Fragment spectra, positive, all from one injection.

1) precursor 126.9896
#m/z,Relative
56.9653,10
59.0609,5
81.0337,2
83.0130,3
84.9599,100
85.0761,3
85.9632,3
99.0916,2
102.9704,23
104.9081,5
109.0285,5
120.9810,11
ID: Likely inorganic or metal-containing ion. Retention time: 10.0 min.

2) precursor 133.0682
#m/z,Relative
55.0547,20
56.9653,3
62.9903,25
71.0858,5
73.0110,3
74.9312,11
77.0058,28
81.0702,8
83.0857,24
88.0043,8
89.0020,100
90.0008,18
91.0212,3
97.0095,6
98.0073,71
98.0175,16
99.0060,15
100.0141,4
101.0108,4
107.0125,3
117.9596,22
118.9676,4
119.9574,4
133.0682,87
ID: Ion C6H13OS+, likely [M+H]+ of C6H12OS; structure open. Much of the strong signal is not assigned to this ion. Retention time: 10.1 min.

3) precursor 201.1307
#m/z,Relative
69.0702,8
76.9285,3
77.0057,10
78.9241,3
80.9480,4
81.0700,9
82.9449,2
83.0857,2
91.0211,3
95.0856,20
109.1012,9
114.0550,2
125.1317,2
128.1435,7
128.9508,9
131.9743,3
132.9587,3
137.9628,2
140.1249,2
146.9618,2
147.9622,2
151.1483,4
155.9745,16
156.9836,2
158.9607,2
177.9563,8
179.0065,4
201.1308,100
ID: Ion C11H21OS+, likely [M+H]+ of C11H20OS; structure open. Retention time: 10.1 min.
Peaks:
  m/z 201.1308 precursor
  m/z 151.1483 C11H19+ (H2OS lost)
  m/z 125.1317 C9H17+ (C2H4OS lost)
  m/z 109.1012 C8H13+ (C3H8OS lost)
  m/z 95.0856 C7H11+
  m/z 91.0211 C3H7OS+
  m/z 83.0857 C6H11+
  m/z 81.0700 C6H9+
  m/z 77.0057 C2H5OS+
  m/z 69.0702 C5H9+

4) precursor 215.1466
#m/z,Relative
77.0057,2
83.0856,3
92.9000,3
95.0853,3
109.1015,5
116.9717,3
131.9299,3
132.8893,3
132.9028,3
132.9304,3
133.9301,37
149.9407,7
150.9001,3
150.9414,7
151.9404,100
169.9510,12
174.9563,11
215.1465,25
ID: Best ion formula, uncertain: C12H23OS+. This spectrum alone may not be enough to confirm it. Much of the strong signal is not assigned to this ion. Retention time: 10.1 min.

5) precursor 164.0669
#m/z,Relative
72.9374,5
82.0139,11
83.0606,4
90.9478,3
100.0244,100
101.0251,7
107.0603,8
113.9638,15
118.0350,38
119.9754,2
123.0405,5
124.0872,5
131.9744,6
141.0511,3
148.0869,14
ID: No annotation. Retention time: 10.1 min.

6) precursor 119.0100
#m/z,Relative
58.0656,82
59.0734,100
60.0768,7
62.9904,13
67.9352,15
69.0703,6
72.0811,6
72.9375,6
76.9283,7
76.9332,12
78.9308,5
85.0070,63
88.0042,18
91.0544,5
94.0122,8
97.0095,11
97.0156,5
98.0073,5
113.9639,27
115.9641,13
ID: Unassigned. Retention time: 10.2 min.

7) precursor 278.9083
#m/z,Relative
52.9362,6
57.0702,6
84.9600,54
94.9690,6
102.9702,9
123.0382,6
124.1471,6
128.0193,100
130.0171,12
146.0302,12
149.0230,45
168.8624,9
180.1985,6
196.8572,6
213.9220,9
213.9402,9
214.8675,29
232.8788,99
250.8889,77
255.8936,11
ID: Likely inorganic or metal-containing ion. Retention time: 10.2 min.

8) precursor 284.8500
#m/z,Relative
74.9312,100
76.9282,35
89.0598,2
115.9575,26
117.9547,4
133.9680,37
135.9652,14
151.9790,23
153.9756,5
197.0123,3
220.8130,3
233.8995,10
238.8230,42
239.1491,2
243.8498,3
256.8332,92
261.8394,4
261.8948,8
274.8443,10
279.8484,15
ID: Likely inorganic or metal-containing ion. Retention time: 10.2 min.

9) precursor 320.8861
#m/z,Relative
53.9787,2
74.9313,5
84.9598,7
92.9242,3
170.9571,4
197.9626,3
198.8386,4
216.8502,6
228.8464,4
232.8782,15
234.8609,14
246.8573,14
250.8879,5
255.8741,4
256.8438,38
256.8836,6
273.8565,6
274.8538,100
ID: Likely inorganic or metal-containing ion. Retention time: 10.2 min.

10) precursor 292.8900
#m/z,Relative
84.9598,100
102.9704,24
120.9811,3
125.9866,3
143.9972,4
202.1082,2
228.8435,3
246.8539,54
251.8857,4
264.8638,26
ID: Likely inorganic or metal-containing ion. Retention time: 10.2 min.

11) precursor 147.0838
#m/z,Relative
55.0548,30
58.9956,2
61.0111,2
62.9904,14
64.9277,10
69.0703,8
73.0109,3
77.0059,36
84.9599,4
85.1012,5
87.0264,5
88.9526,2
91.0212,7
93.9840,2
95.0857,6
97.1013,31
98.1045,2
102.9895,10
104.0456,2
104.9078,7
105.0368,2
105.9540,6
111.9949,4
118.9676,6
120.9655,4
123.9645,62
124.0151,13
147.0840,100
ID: Ion C7H15OS+, likely [M+H]+ of C7H14OS; structure open. Retention time: 10.3 min.
Peaks:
  m/z 147.0840 precursor
  m/z 97.1013 C7H13+ (H2OS lost)
  m/z 95.0857 C7H11+ (H4OS lost)
  m/z 91.0212 C3H7OS+ (C4H8 lost)
  m/z 87.0264 C4H7S+ (C3H8O lost)
  m/z 85.1012 C6H13+ (CH2OS lost)
  m/z 77.0059 C2H5OS+ (C5H10 lost)
  m/z 73.0109 C3H5S+ (C4H10O lost)
  m/z 69.0703 C5H9+ (C2H6OS lost)
  m/z 62.9904 CH3OS+ (C6H12 lost)
  m/z 55.0548 C4H7+ (C3H8OS lost)

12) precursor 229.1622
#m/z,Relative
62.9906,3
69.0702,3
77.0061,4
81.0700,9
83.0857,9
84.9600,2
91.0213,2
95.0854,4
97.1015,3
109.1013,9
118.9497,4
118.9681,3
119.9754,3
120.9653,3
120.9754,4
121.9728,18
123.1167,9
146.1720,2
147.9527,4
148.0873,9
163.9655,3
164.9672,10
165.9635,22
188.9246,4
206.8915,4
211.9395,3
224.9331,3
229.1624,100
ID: Best ion formula, uncertain: C13H25OS+. This spectrum alone may not be enough to confirm it. Retention time: 10.3 min.

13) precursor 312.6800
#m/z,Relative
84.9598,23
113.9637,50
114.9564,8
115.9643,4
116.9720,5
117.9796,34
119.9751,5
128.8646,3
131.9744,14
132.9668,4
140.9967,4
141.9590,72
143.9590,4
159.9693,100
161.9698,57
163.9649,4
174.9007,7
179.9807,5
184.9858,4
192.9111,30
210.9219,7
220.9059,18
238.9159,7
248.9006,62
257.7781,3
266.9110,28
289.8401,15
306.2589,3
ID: Likely inorganic or metal-containing ion. Retention time: 10.3 min.

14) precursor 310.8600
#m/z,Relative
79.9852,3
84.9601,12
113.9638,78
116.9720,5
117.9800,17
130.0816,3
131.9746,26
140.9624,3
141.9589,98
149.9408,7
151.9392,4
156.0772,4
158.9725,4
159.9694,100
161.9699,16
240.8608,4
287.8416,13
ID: Likely inorganic or metal-containing ion. Retention time: 10.3 min.

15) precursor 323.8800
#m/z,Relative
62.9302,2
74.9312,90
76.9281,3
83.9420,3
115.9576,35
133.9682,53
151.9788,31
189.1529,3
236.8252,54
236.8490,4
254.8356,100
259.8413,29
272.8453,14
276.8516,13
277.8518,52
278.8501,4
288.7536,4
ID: Likely inorganic or metal-containing ion. Retention time: 10.3 min.

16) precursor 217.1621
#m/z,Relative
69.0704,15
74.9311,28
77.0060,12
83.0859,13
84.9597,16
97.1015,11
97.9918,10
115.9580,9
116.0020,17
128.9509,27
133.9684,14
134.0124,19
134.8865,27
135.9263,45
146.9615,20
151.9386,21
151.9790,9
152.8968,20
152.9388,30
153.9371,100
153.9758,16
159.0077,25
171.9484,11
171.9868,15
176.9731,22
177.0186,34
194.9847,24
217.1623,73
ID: Best ion formula, uncertain: C12H25OS+. This spectrum alone may not be enough to confirm it. Much of the strong signal is not assigned to this ion. Retention time: 10.4 min.

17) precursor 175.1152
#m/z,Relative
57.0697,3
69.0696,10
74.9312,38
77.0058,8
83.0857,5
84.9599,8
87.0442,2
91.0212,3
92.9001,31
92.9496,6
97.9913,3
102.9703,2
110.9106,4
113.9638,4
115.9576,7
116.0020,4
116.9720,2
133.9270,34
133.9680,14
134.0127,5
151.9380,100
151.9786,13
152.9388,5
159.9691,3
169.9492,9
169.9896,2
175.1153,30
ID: Best ion formula, uncertain: C9H19OS+. This spectrum alone may not be enough to confirm it. Much of the strong signal is not assigned to this ion. Retention time: 10.4 min.

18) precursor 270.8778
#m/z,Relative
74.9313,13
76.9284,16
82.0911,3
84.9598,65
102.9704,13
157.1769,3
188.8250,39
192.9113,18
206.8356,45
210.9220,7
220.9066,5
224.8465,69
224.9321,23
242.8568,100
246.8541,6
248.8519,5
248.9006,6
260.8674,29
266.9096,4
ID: Likely inorganic or metal-containing ion. Retention time: 10.4 min.

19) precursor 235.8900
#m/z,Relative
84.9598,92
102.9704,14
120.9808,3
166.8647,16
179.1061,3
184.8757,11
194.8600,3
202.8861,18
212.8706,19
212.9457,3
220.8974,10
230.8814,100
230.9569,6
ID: Likely inorganic or metal-containing ion. Retention time: 10.4 min.

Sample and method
Acquired on: Q Exactive
Run type: blank
Method: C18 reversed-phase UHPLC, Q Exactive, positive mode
Title: EMP 500 Metabolomics
